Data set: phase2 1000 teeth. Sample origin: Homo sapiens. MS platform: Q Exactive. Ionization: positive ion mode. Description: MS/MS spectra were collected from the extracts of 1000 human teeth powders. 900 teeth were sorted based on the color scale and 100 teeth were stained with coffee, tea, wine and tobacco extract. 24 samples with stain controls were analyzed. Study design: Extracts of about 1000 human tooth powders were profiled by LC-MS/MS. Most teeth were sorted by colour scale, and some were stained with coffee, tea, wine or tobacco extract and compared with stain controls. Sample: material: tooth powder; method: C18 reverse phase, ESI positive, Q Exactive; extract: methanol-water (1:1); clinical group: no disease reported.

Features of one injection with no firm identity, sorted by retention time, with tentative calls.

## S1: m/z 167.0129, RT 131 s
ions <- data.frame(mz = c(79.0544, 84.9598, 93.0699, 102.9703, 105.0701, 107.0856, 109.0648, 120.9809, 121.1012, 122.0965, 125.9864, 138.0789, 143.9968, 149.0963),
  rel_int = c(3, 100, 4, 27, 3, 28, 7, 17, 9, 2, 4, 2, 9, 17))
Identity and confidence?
Reads as inorganic or metal-containing ion. A better scan would help confirm this. Estimated probability 0.78.

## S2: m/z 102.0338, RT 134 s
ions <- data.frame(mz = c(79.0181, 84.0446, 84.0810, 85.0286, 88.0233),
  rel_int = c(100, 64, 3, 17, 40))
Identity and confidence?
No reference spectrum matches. No formula scored well.

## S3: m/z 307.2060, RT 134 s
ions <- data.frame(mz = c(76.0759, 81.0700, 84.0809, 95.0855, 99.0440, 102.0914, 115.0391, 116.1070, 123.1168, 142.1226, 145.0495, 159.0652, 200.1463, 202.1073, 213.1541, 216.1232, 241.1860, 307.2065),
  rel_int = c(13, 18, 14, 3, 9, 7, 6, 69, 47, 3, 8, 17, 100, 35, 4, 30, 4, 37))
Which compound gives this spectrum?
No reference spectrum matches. No formula scored well. By mass alone: 123.1168 C9H15+, 116.1070 C6H14NO+, 102.0914 C5H12NO+, 99.0440 C5H7O2+, 84.0809 C5H10N+, 81.0700 C6H9+, 76.0759 C3H10NO+.

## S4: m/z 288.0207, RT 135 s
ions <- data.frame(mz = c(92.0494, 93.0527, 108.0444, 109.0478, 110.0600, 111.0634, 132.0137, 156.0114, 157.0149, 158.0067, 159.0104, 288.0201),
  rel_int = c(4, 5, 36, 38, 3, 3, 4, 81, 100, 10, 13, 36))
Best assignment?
[M+H]+ of C10H10ClN3O3S, probably Cc1onc(NS(=O)(=O)c2ccc(N)cc2)c1Cl. Estimated probability 0.73.
Peaks:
  92.0494 C6H6N+ (*c1ccc(N)cc1)
  108.0444 C6H6NO+
  156.0114 C6H6NO2S+ (*S(=O)(=O)c1ccc(N)cc1)
  159.0104 C6H7O3S+
  288.0201 precursor
Ranked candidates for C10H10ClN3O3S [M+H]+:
  Cc1onc(NS(=O)(=O)c2ccc(N)cc2)c1Cl: 73%
  something else: 27%

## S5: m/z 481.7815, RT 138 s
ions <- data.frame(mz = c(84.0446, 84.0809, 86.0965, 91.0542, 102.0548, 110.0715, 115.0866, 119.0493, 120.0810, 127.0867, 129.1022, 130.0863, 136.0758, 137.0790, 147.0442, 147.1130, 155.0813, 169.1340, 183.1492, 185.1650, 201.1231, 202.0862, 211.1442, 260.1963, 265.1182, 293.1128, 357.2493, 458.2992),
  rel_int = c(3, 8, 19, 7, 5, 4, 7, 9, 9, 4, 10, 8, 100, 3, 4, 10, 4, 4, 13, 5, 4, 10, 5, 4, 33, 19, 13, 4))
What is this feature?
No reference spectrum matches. No formula scored well. By mass alone: 147.1130 C6H15N2O2+, 136.0758 C8H10NO+, 130.0863 C6H12NO2+, 129.1022 C6H13N2O+, 120.0810 C8H10N+, 115.0866 C5H11N2O+, 91.0542 C7H7+, 86.0965 C5H12N+, 84.0809 C5H10N+.

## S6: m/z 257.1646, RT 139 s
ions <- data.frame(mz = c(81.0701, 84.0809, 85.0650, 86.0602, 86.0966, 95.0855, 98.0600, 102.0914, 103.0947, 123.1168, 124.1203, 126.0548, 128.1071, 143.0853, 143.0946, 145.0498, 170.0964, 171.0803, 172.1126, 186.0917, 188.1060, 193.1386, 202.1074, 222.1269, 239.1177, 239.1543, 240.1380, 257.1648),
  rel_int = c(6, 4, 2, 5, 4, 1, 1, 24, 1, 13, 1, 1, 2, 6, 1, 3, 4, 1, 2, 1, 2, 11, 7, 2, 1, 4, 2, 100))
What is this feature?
Best ion formula, uncertain: C16H21N2O+. A better scan would help confirm this. Estimated probability 0.82.
Peaks:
  81.0701 C6H9+
  84.0809 C5H10N+
  85.0650 C5H9O+
  86.0602 C4H8NO+
  86.0966 C5H12N+
  95.0855 C7H11+
  98.0600 C5H8NO+
  102.0914 C5H12NO+
  123.1168 C9H15+
  128.1071 C7H14NO+
  143.0853 C11H11+
  170.0964 C12H12N+ (C4H9NO lost)
  172.1126 C12H14N+ (C4H7NO lost)
  186.0917 C12H12NO+ (C4H9N lost)
  188.1060 C12H14NO+ (C4H7N lost)
  222.1269 C16H16N+ (H2O + NH3 lost)
  239.1543 C16H19N2+ (H2O lost)
  240.1380 C16H18NO+ (NH3 lost)
  257.1648 precursor

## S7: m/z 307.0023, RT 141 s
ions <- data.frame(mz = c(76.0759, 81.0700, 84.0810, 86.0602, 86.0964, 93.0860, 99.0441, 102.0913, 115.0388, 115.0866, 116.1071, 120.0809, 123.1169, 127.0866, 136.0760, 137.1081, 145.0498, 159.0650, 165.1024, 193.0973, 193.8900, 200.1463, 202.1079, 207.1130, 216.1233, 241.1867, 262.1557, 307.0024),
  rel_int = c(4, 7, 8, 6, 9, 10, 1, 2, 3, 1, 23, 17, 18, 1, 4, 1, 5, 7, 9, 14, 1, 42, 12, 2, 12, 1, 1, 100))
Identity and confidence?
Composition C10H9ClN4NaO2S+; not identified further. This ion alone may not settle the call. Some main peaks are unassigned, so the spectrum may be mixed.

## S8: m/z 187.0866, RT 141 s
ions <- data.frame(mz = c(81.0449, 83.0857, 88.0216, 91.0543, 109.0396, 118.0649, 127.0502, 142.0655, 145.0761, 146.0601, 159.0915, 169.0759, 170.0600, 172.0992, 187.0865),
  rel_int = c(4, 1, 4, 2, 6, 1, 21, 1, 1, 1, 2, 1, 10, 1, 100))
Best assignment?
C11H11N2O+; most likely C11H10N2O as [M+H]+. No structure assigned.

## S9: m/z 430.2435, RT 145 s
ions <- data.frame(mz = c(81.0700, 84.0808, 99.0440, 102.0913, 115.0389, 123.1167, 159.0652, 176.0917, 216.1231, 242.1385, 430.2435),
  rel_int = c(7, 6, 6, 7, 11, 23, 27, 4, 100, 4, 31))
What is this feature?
[M+H]+ of C21H35NO8, probably COC(=O)CCC(=O)OCCN1C(C)(C)CC(OC(=O)CCC(=O)OC)CC1(C)C. Likely class: Carboxylic acids and derivatives. Estimated probability 0.78.
Peaks:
  81.0700 C6H9+
  84.0808 C5H10N+ tetrahydropyridinium (piperidine type)
  99.0440 C5H7O2+
  102.0913 C5H12NO+
  115.0389 C5H7O3+ (*C(=O)CCC(=O)OC)
  123.1167 C9H15+
  159.0652 C7H11O4+ (*CCOC(=O)CCC(=O)OC)
  216.1231 C10H18NO4+
  242.1385 C12H20NO4+
  430.2435 precursor
Ranked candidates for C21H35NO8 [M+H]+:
  COC(=O)CCC(=O)OCCN1C(C)(C)CC(OC(=O)CCC(=O)OC)CC1(C)C: 78%
  something else: 22%

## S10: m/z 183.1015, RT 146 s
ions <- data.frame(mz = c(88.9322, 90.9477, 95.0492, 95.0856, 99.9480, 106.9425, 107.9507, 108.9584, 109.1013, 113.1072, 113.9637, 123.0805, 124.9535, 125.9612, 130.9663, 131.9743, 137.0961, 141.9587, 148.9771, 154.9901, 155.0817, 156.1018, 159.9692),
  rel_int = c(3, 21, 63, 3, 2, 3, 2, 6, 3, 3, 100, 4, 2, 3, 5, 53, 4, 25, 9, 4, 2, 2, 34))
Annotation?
Best ion formula, uncertain: C10H15O3+. Possibly formed in the source. Some main peaks are unassigned, so the spectrum may be mixed.

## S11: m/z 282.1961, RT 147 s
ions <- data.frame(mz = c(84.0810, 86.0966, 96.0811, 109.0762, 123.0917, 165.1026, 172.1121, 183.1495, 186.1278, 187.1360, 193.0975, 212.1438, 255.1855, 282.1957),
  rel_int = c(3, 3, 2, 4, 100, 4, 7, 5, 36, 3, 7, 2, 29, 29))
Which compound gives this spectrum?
Composition C18H24N3+; not identified further. A better scan would help confirm this. Estimated probability 0.92.
Peaks:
  109.0762 C6H9N2+
  123.0917 C7H11N2+
  172.1121 C12H14N+
  186.1278 C13H16N+ (C5H8N2 lost)
  255.1855 C17H23N2+ (HCN lost)
  282.1957 precursor

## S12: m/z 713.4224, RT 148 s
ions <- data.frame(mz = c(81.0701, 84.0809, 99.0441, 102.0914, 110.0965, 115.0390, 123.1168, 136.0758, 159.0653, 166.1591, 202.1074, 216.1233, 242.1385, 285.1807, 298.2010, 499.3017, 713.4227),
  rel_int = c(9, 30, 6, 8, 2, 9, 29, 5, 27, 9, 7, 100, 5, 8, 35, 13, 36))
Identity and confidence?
Best ion formula, uncertain: C36H61N2O12+. Estimated probability 0.67.
Peaks:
  81.0701 C6H9+
  84.0809 C5H10N+
  99.0441 C5H7O2+
  102.0914 C5H12NO+
  115.0390 C5H7O3+
  123.1168 C9H15+
  136.0758 C8H10NO+
  159.0653 C7H11O4+
  166.1591 C11H20N+
  202.1074 C9H16NO4+
  216.1233 C10H18NO4+
  242.1385 C12H20NO4+
  285.1807 C14H25N2O4+
  298.2010 C16H28NO4+
  499.3017 C25H43N2O8+
  713.4227 precursor

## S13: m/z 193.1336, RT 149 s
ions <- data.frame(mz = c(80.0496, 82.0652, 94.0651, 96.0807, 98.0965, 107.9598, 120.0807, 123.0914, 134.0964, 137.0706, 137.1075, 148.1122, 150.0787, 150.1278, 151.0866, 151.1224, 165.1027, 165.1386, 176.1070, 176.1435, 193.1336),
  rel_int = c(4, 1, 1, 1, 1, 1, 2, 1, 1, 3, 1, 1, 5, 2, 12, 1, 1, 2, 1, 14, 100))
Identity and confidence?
C11H17N2O+; most likely C11H16N2O as [M+H]+. No structure assigned. Estimated probability 0.86.
Peaks:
  80.0496 C5H6N+
  82.0652 C5H8N+
  94.0651 C6H8N+ (C5H9NO lost)
  96.0807 C6H10N+ (C5H7NO lost)
  120.0807 C8H10N+ (C3H7NO lost)
  123.0914 C7H11N2+ (C4H6O lost)
  134.0964 C9H12N+ (C2H5NO lost)
  137.0706 C7H9N2O+ (C4H8 lost)
  137.1075 C8H13N2+ (C3H4O lost)
  148.1122 C10H14N+ (CH3NO lost)
  150.0787 C8H10N2O+•
  150.1278 C10H16N+ (HNCO lost)
  151.0866 C8H11N2O+ (C3H6 lost)
  165.1027 C9H13N2O+ (C2H4 lost)
  165.1386 C10H17N2+ (CO lost)
  176.1070 C11H14NO+ (NH3 lost)
  193.1336 precursor
Ranked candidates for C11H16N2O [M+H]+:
  Le-pyrrolopyrazine B, CC(C)Cc1ncc2n(c1=O)CCC2: 20%
  3-propan-2-yl-3,4,6,7-tetrahydro-1H-quinoxalin-2-one, CC(C)C1NC2=CCCC=C2NC1=O: 3%
  something else: 77%

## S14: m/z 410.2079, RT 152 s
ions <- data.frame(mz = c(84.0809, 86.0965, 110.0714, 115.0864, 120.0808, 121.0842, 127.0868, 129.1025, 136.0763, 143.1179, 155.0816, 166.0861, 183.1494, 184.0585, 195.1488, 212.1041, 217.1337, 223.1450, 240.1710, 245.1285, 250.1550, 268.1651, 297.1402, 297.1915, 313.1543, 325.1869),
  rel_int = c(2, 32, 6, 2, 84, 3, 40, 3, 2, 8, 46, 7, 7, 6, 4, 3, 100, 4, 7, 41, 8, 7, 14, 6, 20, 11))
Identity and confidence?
[M+H]+ of C23H27N3O4; a weak lead is Pro-Phe-Phe, O=C(O)C(Cc1ccccc1)NC(=O)C(Cc1ccccc1)NC(=O)C1CCCN1 or something close to it. Estimated probability 0.70.
Peaks:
  86.0965 C5H12N+
  110.0714 C5H8N3+
  120.0808 C8H10N+
  127.0868 C6H11N2O+
  143.1179 C7H15N2O+
  155.0816 C7H11N2O2+
  166.0861 C9H12NO2+
  183.1494 C10H19N2O+
  217.1337 C13H17N2O+
  240.1710 C12H22N3O2+
  245.1285 C14H17N2O2+
  250.1550 C13H20N3O2+
  268.1651 C13H22N3O3+
  313.1543 C18H21N2O3+ (C5H7NO lost)
Ranked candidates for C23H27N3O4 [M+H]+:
  Pro-Phe-Phe, O=C(O)C(Cc1ccccc1)NC(=O)C(Cc1ccccc1)NC(=O)C1CCCN1: 70%
  something else: 30%

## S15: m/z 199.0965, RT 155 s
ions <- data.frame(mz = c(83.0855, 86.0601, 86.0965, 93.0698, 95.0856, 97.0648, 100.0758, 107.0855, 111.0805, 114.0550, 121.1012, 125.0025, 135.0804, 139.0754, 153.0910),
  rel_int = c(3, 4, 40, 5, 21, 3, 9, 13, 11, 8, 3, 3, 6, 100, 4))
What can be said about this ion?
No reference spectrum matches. No formula scored well. Precursor loses C2H4O2 to 139.0754. By mass alone: 111.0805 C7H11O+, 107.0855 C8H11+, 95.0856 C7H11+, 93.0698 C7H9+.

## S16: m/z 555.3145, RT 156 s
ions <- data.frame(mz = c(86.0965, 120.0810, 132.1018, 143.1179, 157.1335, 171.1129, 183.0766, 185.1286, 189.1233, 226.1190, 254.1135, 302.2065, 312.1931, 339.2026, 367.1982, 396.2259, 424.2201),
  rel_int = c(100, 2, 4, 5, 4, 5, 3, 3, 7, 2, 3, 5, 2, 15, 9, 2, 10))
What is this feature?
C25H43N6O8+; most likely C25H42N6O8 as [M+H]+. No structure assigned. Estimated probability 0.74.
Peaks:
  86.0965 C5H12N+
  132.1018 C6H14NO2+
  143.1179 C7H15N2O+
  157.1335 C8H17N2O+
  171.1129 C8H15N2O2+
  189.1233 C8H17N2O3+
  302.2065 C14H28N3O4+
  367.1982 C17H27N4O5+
  424.2201 C19H30N5O6+

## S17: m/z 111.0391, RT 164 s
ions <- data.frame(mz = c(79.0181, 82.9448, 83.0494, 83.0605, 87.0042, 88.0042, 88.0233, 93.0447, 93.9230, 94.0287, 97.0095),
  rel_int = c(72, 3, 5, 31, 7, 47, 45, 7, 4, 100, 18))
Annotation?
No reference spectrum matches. No formula scored well.

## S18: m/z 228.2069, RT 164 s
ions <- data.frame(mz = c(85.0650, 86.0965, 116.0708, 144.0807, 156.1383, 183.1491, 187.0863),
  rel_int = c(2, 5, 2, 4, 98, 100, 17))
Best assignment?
C12H26N3O+; most likely C12H25N3O as [M+H]+. No structure assigned. A better scan would help confirm this. Estimated probability 0.77.
Peaks:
  86.0965 C5H12N+
  156.1383 C9H18NO+ (C3H8N2 lost)
  183.1491 C10H19N2O+ (C2H7N lost)

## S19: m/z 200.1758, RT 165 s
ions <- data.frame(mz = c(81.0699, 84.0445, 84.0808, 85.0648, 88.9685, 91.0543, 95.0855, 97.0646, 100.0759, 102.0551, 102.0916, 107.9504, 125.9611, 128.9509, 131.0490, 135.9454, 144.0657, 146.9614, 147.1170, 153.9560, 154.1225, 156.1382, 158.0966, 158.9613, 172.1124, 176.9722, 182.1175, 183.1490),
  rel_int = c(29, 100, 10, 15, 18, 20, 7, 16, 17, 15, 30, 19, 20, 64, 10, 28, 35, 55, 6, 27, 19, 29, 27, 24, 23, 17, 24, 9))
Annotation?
Composition C10H22N3O+; not identified further. A better scan would help confirm this.
